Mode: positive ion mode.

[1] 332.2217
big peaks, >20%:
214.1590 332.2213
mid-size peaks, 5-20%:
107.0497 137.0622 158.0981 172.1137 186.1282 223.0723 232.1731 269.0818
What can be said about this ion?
Tentative composition C20H30NO3+. Observed at 175 s.

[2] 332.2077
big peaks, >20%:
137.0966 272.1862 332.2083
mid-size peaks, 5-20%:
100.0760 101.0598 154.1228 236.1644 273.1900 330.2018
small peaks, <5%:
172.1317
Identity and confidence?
C16H30NO6+; most likely C16H29NO6 as [M+H]+. No structure assigned. Observed at 185 s.
Assigned peaks: 100.0760 C5H10NO+ | 101.0598 C5H9O2+ | 137.0966 C9H13O+ | 154.1228 C9H16NO+ | 236.1644 C14H22NO2+ | 272.1862 C14H26NO4+

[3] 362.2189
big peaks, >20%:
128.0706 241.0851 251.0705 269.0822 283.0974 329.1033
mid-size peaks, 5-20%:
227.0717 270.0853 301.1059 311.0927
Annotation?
Composition C17H32NO7+; not identified further. This scan alone may not settle the call. Some main peaks are unassigned, so the spectrum may be mixed. Observed at 185 s.

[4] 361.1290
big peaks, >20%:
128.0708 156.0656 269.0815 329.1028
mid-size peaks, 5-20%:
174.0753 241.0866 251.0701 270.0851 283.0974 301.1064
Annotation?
C19H21O7+; most likely C19H20O7 as [M+H]+. No structure assigned. Observed at 186 s.
Assigned peaks: 241.0866 C15H13O3+ | 251.0701 C16H11O3+ | 269.0815 C16H13O4+ | 283.0974 C17H15O4+ | 301.1064 C17H17O5+ | 329.1028 C18H17O6+

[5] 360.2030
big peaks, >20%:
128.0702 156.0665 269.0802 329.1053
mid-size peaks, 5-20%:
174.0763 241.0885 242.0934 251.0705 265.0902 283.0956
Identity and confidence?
C17H30NO7+; most likely C17H29NO7 as [M+H]+. No structure assigned. This scan alone may not settle the call. Observed at 188 s.
Assigned peaks: 128.0702 C6H10NO2+ | 156.0665 C7H10NO3+ | 174.0763 C7H12NO4+

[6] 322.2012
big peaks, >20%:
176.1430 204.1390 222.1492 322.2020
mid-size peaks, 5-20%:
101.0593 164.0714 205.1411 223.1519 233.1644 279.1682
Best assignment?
Tentative composition C18H28NO4+. Observed at 191 s.
Assigned peaks: 101.0593 C5H9O2+ | 164.0714 C9H10NO2+ | 176.1430 C12H18N+ | 204.1390 C13H18NO+ | 222.1492 C13H20NO2+ | 322.2020 C18H28NO4+ (precursor)
Chance of each structure for C18H27NO4 [M+H]+: 0.12 CCCCCCC1=CC(=NOC(=O)CCCOC)C(C)=CC1=O | 0.88 not listed

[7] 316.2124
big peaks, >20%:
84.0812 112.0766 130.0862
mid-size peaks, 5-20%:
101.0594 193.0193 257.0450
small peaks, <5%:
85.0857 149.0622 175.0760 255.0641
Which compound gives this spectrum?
Tentative composition C16H30NO5+. Observed at 192 s.
Assigned peaks: 84.0812 C5H10N+ | 101.0594 C5H9O2+ | 112.0766 C6H10NO+ | 130.0862 C6H12NO2+

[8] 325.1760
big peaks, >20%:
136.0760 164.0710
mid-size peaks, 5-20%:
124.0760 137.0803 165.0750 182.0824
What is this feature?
C16H25N2O5+; most likely C16H24N2O5 as [M+H]+. No structure assigned. This scan alone may not settle the call. Observed at 194 s.
Assigned peaks: 124.0760 C7H10NO+ | 136.0760 C8H10NO+ | 164.0710 C9H10NO2+ | 182.0824 C9H12NO3+

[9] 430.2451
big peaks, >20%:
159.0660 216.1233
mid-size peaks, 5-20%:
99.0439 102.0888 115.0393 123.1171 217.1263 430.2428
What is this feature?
Likely COC(=O)CCC(=O)OCCN1C(C)(C)CC(OC(=O)CCC(=O)OC)CC1(C)C (C21H35NO8, [M+H]+). Class: Carboxylic acids and derivatives. Observed at 208 s.
Assigned peaks: 99.0439 C5H7O2+ | 115.0393 C5H7O3+ (*C(=O)CCC(=O)OC) | 123.1171 C9H15+ | 159.0660 C7H11O4+ (*CCOC(=O)CCC(=O)OC) | 216.1233 C10H18NO4+ | 430.2428 C21H36NO8+ (precursor)
Chance of each structure for C21H35NO8 [M+H]+: 0.78 COC(=O)CCC(=O)OCCN1C(C)(C)CC(OC(=O)CCC(=O)OC)CC1(C)C | 0.22 not listed

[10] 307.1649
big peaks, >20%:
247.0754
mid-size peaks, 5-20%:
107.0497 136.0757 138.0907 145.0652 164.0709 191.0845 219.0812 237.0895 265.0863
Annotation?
Tentative composition C16H23N2O4+. This scan alone may not settle the call. Some main peaks are unassigned, so the spectrum may be mixed. Observed at 209 s.

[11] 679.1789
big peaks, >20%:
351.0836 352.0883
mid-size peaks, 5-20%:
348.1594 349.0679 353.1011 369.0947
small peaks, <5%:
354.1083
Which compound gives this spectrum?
Tentative composition C36H32NaO12+. Observed at 211 s.
Assigned peaks: 349.0679 C18H14NaO6+

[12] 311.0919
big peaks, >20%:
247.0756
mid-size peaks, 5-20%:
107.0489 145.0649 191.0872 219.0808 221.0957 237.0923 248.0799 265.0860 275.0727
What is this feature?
C18H15O5+; most likely C18H14O5 as [M+H]+. No structure assigned. Observed at 212 s.
Assigned peaks: 107.0489 C7H7O+ | 145.0649 C10H9O+ | 191.0872 C15H11+ | 219.0808 C16H11O+ | 221.0957 C16H13O+ | 237.0923 C16H13O2+ | 247.0756 C17H11O2+ | 265.0860 C17H13O3+ | 275.0727 C18H11O3+

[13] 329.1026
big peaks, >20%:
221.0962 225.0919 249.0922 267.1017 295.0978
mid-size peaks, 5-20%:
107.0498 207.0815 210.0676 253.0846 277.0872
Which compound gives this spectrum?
C18H17O6+; most likely C18H16O6 as [M+H]+. No structure assigned. Observed at 221 s.
Assigned peaks: 107.0498 C7H7O+ | 207.0815 C15H11O+ | 221.0962 C16H13O+ | 225.0919 C15H13O2+ | 249.0922 C17H13O2+ | 253.0846 C16H13O3+ | 267.1017 C17H15O3+

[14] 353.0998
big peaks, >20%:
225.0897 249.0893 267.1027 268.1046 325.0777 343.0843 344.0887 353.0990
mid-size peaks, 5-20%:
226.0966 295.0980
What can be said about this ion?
Tentative composition C18H18NaO6+. This scan alone may not settle the call. Observed at 222 s.

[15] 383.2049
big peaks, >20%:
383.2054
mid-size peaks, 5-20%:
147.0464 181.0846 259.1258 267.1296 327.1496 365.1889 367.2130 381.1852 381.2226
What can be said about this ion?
Tentative composition C24H31O2S+. This scan alone may not settle the call. Observed at 227 s.

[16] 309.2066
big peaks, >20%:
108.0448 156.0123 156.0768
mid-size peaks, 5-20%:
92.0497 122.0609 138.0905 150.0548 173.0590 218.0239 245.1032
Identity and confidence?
Tentative composition C18H29O4+. This scan alone may not settle the call. Observed at 232 s.

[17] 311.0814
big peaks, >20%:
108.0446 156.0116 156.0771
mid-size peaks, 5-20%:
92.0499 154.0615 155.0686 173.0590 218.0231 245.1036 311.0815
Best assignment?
Likely Sulfadimethoxine, COc1cc(NS(=O)(=O)c2ccc(N)cc2)nc(OC)n1 (C12H14N4O4S, [M+H]+). Class: Benzene and substituted derivatives. Observed at 233 s.
Assigned peaks: 92.0499 C6H6N+ (*c1ccc(N)cc1) | 108.0446 C6H6NO+ | 154.0615 C6H8N3O2+ (*Nc1cc(OC)nc(OC)n1) | 156.0116 C6H6NO2S+ (*S(=O)(=O)c1ccc(N)cc1) | 156.0771 C6H10N3O2+ (*Nc1cc(OC)nc(OC)n1) | 218.0231 C6H8N3O4S+ (*S(=O)(=O)Nc1cc(OC)nc(OC)n1) | 245.1036 C12H13N4O2+ | 311.0815 C12H15N4O4S+ (precursor)
Chance of each structure for C12H14N4O4S [M+H]+: 0.79 Sulfadimethoxine, COc1cc(NS(=O)(=O)c2ccc(N)cc2)nc(OC)n1 | 0.09 sulphamoprine, COc1cc(OC)nc(NS(=O)(=O)c2ccc(N)cc2)n1 | 0.05 Sulfadoxine, COc1ncnc(NS(=O)(=O)c2ccc(N)cc2)c1OC | 0.07 not listed

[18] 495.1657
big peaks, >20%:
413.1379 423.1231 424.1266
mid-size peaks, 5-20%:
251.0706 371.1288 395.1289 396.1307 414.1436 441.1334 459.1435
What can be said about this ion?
Tentative composition C27H27O9+. Observed at 233 s.
Assigned peaks: 251.0706 C16H11O3+ | 371.1288 C24H19O4+ | 395.1289 C26H19O4+ | 413.1379 C26H21O5+ | 423.1231 C27H19O5+ | 441.1334 C27H21O6+ | 459.1435 C27H23O7+

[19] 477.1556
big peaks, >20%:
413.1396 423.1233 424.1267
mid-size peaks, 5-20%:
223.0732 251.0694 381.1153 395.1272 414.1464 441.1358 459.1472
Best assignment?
C27H25O8+; most likely C27H24O8 as [M+H]+. No structure assigned. Observed at 234 s.
Assigned peaks: 251.0694 C16H11O3+ | 381.1153 C25H17O4+ | 395.1272 C26H19O4+ | 413.1396 C26H21O5+ | 423.1233 C27H19O5+ | 441.1358 C27H21O6+ | 459.1472 C27H23O7+

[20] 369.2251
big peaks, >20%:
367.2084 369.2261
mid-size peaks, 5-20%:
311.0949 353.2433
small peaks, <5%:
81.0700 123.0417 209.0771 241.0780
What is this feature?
Tentative composition C18H34NaO6+. Observed at 237 s.

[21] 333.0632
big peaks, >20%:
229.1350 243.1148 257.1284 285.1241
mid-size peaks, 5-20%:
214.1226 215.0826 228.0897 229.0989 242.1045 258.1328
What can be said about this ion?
Composition C12H14N4NaO4S+; not identified further. Another ion of the same compound would help confirm this. Some main peaks are unassigned, so the spectrum may be mixed. Observed at 237 s.

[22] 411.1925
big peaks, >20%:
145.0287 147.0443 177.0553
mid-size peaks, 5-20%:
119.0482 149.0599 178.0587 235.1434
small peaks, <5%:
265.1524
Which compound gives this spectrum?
Likely COc1cc(C=CC(=O)NCCCCNC(=O)C=Cc2ccc(O)cc2)ccc1O (C23H26N2O5, [M+H]+). Class: Cinnamic acids and derivatives. Observed at 243 s.
Assigned peaks: 119.0482 C8H7O+ (*C=Cc1ccc(O)cc1) | 145.0287 C9H5O2+ | 147.0443 C9H7O2+ coumaroyl acylium | 149.0599 C9H9O2+ | 177.0553 C10H9O3+ feruloyl acylium | 235.1434 C13H19N2O2+ (*NCCCCNC(=O)C=Cc1ccc(O)cc1)
Chance of each structure for C23H26N2O5 [M+H]+: 0.72 COc1cc(C=CC(=O)NCCCCNC(=O)C=Cc2ccc(O)cc2)ccc1O | 0.04 Coumaroyl feruloylputrescine, COc1cc(C=CC(=O)N(CCCCN)C(=O)C=Cc2ccc(O)cc2)ccc1O | 0.24 not listed

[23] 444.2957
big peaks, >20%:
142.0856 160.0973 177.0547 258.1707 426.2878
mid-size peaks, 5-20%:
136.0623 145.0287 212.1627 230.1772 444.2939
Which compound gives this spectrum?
Composition C23H42NO7+; not identified further. This scan alone may not settle the call. Observed at 248 s.
Assigned peaks: 142.0856 C7H12NO2+ | 145.0287 C9H5O2+ | 160.0973 C7H14NO3+ | 177.0547 C10H9O3+ | 258.1707 C13H24NO4+ | 426.2878 C23H40NO6+ | 444.2939 C23H42NO7+ (precursor)

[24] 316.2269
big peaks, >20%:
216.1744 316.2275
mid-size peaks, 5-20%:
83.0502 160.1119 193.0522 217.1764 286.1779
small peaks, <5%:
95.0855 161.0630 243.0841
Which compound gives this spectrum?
C20H30NO2+; most likely C20H29NO2 as [M+H]+. No structure assigned. This scan alone may not settle the call. Observed at 248 s.
Assigned peaks: 83.0502 C5H7O+ | 95.0855 C7H11+ | 160.1119 C11H14N+ | 216.1744 C15H22N+ | 316.2275 C20H30NO2+ (precursor)

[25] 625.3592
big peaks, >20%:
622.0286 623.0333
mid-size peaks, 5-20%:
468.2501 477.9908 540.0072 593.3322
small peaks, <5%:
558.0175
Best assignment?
Composition C34H49N4O7+; not identified further. This scan alone may not settle the call. Some main peaks are unassigned, so the spectrum may be mixed. Observed at 253 s.

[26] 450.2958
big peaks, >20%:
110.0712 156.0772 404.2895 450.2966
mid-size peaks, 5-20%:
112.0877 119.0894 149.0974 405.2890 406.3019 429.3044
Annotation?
Tentative composition C24H40N3O5+. Class: Carboxylic acids and derivatives. Observed at 256 s.
Assigned peaks: 110.0712 C5H8N3+ | 112.0877 C5H10N3+ | 149.0974 C10H13O+ | 156.0772 C6H10N3O2+ | 404.2895 C23H38N3O3+ | 450.2966 C24H40N3O5+ (precursor)

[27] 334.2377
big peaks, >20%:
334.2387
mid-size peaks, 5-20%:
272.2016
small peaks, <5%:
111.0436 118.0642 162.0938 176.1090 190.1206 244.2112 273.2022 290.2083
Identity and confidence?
Tentative composition C20H32NO3+. Observed at 258 s.

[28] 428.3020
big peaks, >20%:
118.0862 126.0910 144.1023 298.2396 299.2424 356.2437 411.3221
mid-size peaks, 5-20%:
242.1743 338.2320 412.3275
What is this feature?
Tentative composition C23H42NO6+. Observed at 259 s.
Assigned peaks: 118.0862 C5H12NO2+ | 126.0910 C7H12NO+ | 144.1023 C7H14NO2+ | 242.1743 C13H24NO3+ | 298.2396 C17H32NO3+ | 338.2320 C19H32NO4+ | 356.2437 C19H34NO5+

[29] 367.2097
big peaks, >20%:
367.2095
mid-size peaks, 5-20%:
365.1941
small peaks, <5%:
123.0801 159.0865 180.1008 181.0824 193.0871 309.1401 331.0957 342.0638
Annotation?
C18H32NaO6+; most likely C18H32O6 as [M+Na]+. No structure assigned. Observed at 261 s.

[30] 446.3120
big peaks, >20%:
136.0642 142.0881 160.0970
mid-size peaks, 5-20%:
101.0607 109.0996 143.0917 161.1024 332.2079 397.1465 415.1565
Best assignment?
Tentative composition C23H44NO7+. Observed at 262 s.
Assigned peaks: 101.0607 C5H9O2+ | 160.0970 C7H14NO3+ | 332.2079 C16H30NO6+

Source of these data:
Source: Ceratotherium simum simum
Acquired on: maXis
Preparation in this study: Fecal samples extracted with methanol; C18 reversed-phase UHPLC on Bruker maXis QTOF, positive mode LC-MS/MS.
Material: feces
Extract: methanol
Method: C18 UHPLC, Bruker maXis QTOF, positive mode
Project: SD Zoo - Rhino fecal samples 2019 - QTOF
Keywords: rhino, transition, fecal metabolome
Repository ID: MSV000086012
